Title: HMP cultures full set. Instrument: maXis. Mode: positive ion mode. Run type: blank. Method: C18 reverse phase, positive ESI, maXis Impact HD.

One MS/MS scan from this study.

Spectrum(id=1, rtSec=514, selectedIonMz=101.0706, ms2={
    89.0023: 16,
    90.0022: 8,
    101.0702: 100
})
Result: Tentative composition C4H9N2O+. A better scan would help confirm this.
